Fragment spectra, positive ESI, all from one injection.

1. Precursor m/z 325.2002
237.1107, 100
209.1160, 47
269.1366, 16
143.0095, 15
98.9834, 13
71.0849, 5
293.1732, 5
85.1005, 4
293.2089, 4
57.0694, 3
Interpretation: Best ion formula, uncertain: C18H29O5+. This scan alone may not settle the call. Retention time: 9.1 min.
Structure candidates for C18H28O5 [M+H]+, most likely first: CC(=O)OCC12C(OC(C)=O)CCC(C)(C)C1CCCC21CO1 (0.08); Hymeglusin, CC(=CC(=O)O)C=C(C)CC(C)CCCCC1OC(=O)C1CO (0.04); other (0.88)
Peak assignments: m/z 71.0849 C5H11+; m/z 85.1005 C6H13+; m/z 209.1160 C12H17O3+ (C6H12O2 lost); m/z 237.1107 C13H17O4+ (C5H12O lost); m/z 269.1366 C14H21O5+ (C4H8 lost); m/z 293.1732 C17H25O4+ (CH4O lost)

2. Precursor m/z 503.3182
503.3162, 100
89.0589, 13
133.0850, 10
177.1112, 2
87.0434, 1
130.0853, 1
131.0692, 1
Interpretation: Candidate ion formulas, none certain: C26H47O9+ 0.20. Fragments with one fitting formula: 133.0850 C6H13O3+, 89.0589 C4H9O2+, 87.0434 C4H7O2+. Retention time: 9.1 min.

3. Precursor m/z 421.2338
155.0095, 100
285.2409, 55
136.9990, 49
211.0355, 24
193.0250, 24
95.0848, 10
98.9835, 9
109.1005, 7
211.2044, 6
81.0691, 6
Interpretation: Likely the lipid LPG 14:0 (C20H41O9P, [M+H-2H2O]+). Retention time: 9.1 min.
Peak assignments: m/z 81.0691 C6H9+; m/z 95.0848 C7H11+; m/z 98.9835 H4O4P+; m/z 109.1005 C8H13+; m/z 136.9990 C3H6O4P+; m/z 155.0095 C3H8O5P+; m/z 193.0250 C6H10O5P+; m/z 211.0355 C6H12O6P+; m/z 211.2044 C14H27O+; m/z 285.2409 C17H33O3+ (C3H5O4P lost)

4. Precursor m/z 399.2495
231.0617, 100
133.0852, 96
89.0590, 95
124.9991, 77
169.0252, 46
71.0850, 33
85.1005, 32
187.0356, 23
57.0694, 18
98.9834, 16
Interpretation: Tentatively 2-[2-(2-dodecoxyethoxy)ethoxy]ethyl dihydrogen phosphate, CCCCCCCCCCCCOCCOCCOCCOP(=O)(O)O or a related isomer (C18H39O7P, [M+H]+). Class: Organic phosphoric acids and derivatives. Retention time: 9.5 min.
Structure candidates for C18H39O7P [M+H]+, most likely first: 2-[2-(2-dodecoxyethoxy)ethoxy]ethyl dihydrogen phosphate, CCCCCCCCCCCCOCCOCCOCCOP(=O)(O)O (0.39); other (0.61)
Peak assignments: m/z 57.0694 C4H9+; m/z 71.0850 C5H11+; m/z 85.1005 C6H13+; m/z 89.0590 C4H9O2+; m/z 98.9834 H4O4P+; m/z 124.9991 C2H6O4P+; m/z 133.0852 C6H13O3+; m/z 169.0252 C4H10O5P+; m/z 187.0356 C4H12O6P+; m/z 231.0617 C6H16O7P+ (C12H24 lost)

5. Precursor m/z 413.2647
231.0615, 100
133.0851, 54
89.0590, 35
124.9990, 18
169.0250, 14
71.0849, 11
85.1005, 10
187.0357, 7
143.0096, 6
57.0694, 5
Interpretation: Tentatively 2-[2-(2-tridecoxyethoxy)ethoxy]ethyl dihydrogen phosphate, CCCCCCCCCCCCCOCCOCCOCCOP(=O)(O)O or a related isomer (C19H41O7P, [M+H]+). Class: Organic phosphoric acids and derivatives. Retention time: 9.4 min.
Structure candidates for C19H41O7P [M+H]+, most likely first: 2-[2-(2-tridecoxyethoxy)ethoxy]ethyl dihydrogen phosphate, CCCCCCCCCCCCCOCCOCCOCCOP(=O)(O)O (0.37); CC(C)CCCCCCCCCCOCCOCCOCCOP(=O)(O)O (0.23); CCCCCCCCCCCCCOP(=O)(O)OCCOCCOCCO (0.03); other (0.37)
Peak assignments: m/z 57.0694 C4H9+; m/z 71.0849 C5H11+; m/z 85.1005 C6H13+; m/z 89.0590 C4H9O2+; m/z 124.9990 C2H6O4P+; m/z 133.0851 C6H13O3+; m/z 143.0096 C2H8O5P+; m/z 169.0250 C4H10O5P+; m/z 187.0357 C4H12O6P+; m/z 231.0615 C6H16O7P+ (C13H26 lost)

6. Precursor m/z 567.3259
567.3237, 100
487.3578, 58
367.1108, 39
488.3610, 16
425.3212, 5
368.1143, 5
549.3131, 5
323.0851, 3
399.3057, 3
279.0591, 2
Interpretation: Best ion formula, uncertain: C25H53NaO10P+. Retention time: 9.6 min.
Structure candidates for C25H53O10P [M+Na]+, most likely first: CCCCCCCCCCCCCOCCOCCOCCOCCOCCOCCOP(=O)(O)O (0.33); CC(C)CCCCCCCCCCOCCOCCOCCOCCOCCOCCOP(=O)(O)O (0.05); other (0.62)
Peak assignments: m/z 279.0591 C8H17NaO7P+; m/z 323.0851 C10H21NaO8P+; m/z 367.1108 C12H25NaO9P+; m/z 425.3212 C23H46NaO5+ (C2H7O5P lost); m/z 487.3578 C25H52NaO7+ (HPO3 lost); m/z 549.3131 C25H51NaO9P+ (H2O lost); m/z 567.3237 C25H53NaO10P+ precursor

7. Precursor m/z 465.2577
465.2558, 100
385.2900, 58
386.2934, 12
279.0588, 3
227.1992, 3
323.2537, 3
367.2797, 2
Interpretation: [M+Na]+ of C20H43O8P; probably CCCCCCCCCCCCOCCOCCOCCOCCOP(=O)(O)O or a near isomer. Class: Organic phosphoric acids and derivatives. Retention time: 9.6 min.
Structure candidates for C20H43O8P [M+Na]+, most likely first: CCCCCCCCCCCCOCCOCCOCCOCCOP(=O)(O)O (0.72); other (0.28)
Peak assignments: m/z 227.1992 C14H27O2+; m/z 279.0588 C8H17NaO7P+ (C12H26O lost); m/z 323.2537 C18H36NaO3+ (C2H7O5P lost); m/z 385.2900 C20H42NaO5+ (HPO3 lost); m/z 465.2558 C20H43NaO8P+ precursor

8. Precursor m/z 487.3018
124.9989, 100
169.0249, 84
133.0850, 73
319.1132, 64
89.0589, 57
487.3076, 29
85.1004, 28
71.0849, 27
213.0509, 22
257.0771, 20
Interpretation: Tentatively CCCCCCCCCCCCOCCOCCOCCOCCOCCOP(=O)(O)O or a related isomer (C22H47O9P, [M+H]+). Class: Organic phosphoric acids and derivatives. Retention time: 9.2 min.
Structure candidates for C22H47O9P [M+H]+, most likely first: CCCCCCCCCCCCOCCOCCOCCOCCOCCOP(=O)(O)O (0.66); other (0.34)
Peak assignments: m/z 71.0849 C5H11+; m/z 85.1004 C6H13+; m/z 89.0589 C4H9O2+; m/z 124.9989 C2H6O4P+; m/z 133.0850 C6H13O3+; m/z 169.0249 C4H10O5P+; m/z 213.0509 C6H14O6P+; m/z 257.0771 C8H18O7P+; m/z 319.1132 C10H24O9P+ (C12H24 lost)

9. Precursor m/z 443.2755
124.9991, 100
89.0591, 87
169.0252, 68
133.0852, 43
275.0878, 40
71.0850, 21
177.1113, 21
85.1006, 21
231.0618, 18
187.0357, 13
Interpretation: Tentatively CCCCCCCCCCCCOCCOCCOCCOCCOP(=O)(O)O or a related isomer (C20H43O8P, [M+H]+). Class: Organic phosphoric acids and derivatives. Retention time: 9.5 min.
Structure candidates for C20H43O8P [M+H]+, most likely first: CCCCCCCCCCCCOCCOCCOCCOCCOP(=O)(O)O (0.65); other (0.35)
Peak assignments: m/z 71.0850 C5H11+; m/z 85.1006 C6H13+; m/z 89.0591 C4H9O2+; m/z 124.9991 C2H6O4P+; m/z 133.0852 C6H13O3+; m/z 169.0252 C4H10O5P+; m/z 177.1113 C8H17O4+; m/z 187.0357 C4H12O6P+; m/z 231.0618 C6H16O7P+; m/z 275.0878 C8H20O8P+ (C12H24 lost)

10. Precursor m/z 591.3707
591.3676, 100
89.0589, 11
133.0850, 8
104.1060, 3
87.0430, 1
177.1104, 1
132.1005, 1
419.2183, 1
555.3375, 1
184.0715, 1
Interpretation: Ion C28H56NaO11+, likely [M+Na]+ of C28H56O11; structure open. This ion alone may not settle the call. Retention time: 9.1 min.
Peak assignments: m/z 87.0430 C4H7O2+; m/z 89.0589 C4H9O2+; m/z 133.0850 C6H13O3+; m/z 177.1104 C8H17O4+; m/z 591.3676 C28H56NaO11+ precursor

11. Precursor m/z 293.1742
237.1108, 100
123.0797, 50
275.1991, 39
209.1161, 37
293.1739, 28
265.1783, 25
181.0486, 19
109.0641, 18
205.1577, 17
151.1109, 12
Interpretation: Composition C17H25O4+; not identified further. This scan alone may not settle the call. Retention time: 9.0 min.
Peak assignments: m/z 109.0641 C7H9O+ (C10H16O3 lost); m/z 123.0797 C8H11O+ (C9H14O3 lost); m/z 151.1109 C10H15O+ (C7H10O3 lost); m/z 181.0486 C9H9O4+ (C8H16 lost); m/z 205.1577 C14H21O+ (C3H4O3 lost); m/z 209.1161 C12H17O3+ (C5H8O lost); m/z 237.1108 C13H17O4+ (C4H8 lost); m/z 265.1783 C16H25O3+ (CO lost); m/z 293.1739 C17H25O4+ precursor

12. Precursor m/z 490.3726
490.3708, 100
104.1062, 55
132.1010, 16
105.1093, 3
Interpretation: [M+H]+ of C26H51NO7; probably LDGCC 16:0, CCCCCCCCCCCCCCCC(=O)OCC(O)COC(OCC[N+](C)(C)C)C(=O)[O-] or a near isomer. Retention time: 9.2 min.
Structure candidates for C26H51NO7 [M+H]+, most likely first: LDGCC 16:0, CCCCCCCCCCCCCCCC(=O)OCC(O)COC(OCC[N+](C)(C)C)C(=O)[O-] (0.84); other (0.16)
Peak assignments: m/z 104.1062 C5H14NO+; m/z 132.1010 C6H14NO2+; m/z 490.3708 C26H52NO7+ precursor

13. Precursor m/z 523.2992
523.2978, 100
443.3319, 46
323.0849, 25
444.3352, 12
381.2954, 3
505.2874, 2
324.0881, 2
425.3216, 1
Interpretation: Ion C23H49NaO9P+, likely [M+Na]+ of C23H49O9P; structure open. Retention time: 9.5 min.
Structure candidates for C23H49O9P [M+Na]+, most likely first: CCCCCCCCCCCCCOCCOCCOCCOCCOCCOP(=O)(O)O (0.32); CC(C)CCCCCCCCCCOCCOCCOCCOCCOCCOP(=O)(O)O (in silico) (0.05); other (0.63)
Peak assignments: m/z 323.0849 C10H21NaO8P+; m/z 381.2954 C21H42NaO4+ (C2H7O5P lost); m/z 443.3319 C23H48NaO6+ (HPO3 lost); m/z 505.2874 C23H47NaO8P+ (H2O lost); m/z 523.2978 C23H49NaO9P+ precursor

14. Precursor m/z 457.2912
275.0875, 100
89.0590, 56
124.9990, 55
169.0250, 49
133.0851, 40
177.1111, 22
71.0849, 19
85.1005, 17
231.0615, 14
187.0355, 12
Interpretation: Tentatively CCCCCCCCCCCCCOCCOCCOCCOCCOP(=O)(O)O or a related isomer (C21H45O8P, [M+H]+). Class: Organic phosphoric acids and derivatives. Retention time: 9.5 min.
Structure candidates for C21H45O8P [M+H]+, most likely first: CCCCCCCCCCCCCOCCOCCOCCOCCOP(=O)(O)O (0.32); CC(C)CCCCCCCCCCOCCOCCOCCOCCOP(=O)(O)O (in silico) (0.03); other (0.65)
Peak assignments: m/z 71.0849 C5H11+; m/z 85.1005 C6H13+; m/z 89.0590 C4H9O2+; m/z 124.9990 C2H6O4P+; m/z 133.0851 C6H13O3+; m/z 169.0250 C4H10O5P+; m/z 177.1111 C8H17O4+; m/z 187.0355 C4H12O6P+; m/z 231.0615 C6H16O7P+; m/z 275.0875 C8H20O8P+ (C13H26 lost)

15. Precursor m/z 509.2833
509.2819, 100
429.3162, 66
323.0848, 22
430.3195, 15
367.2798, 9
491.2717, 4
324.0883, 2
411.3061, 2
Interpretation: Tentatively CCCCCCCCCCCCOCCOCCOCCOCCOCCOP(=O)(O)O or a related isomer (C22H47O9P, [M+Na]+). Retention time: 9.6 min.
Structure candidates for C22H47O9P [M+Na]+, most likely first: CCCCCCCCCCCCOCCOCCOCCOCCOCCOP(=O)(O)O (0.62); other (0.38)
Peak assignments: m/z 323.0848 C10H21NaO8P+ (C12H26O lost); m/z 367.2798 C20H40NaO4+ (C2H7O5P lost); m/z 429.3162 C22H46NaO6+ (HPO3 lost); m/z 491.2717 C22H45NaO8P+ (H2O lost); m/z 509.2819 C22H47NaO9P+ precursor

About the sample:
Source given for the study: environmental samples
Acquired on: LTQ Orbitrap Elite
Material: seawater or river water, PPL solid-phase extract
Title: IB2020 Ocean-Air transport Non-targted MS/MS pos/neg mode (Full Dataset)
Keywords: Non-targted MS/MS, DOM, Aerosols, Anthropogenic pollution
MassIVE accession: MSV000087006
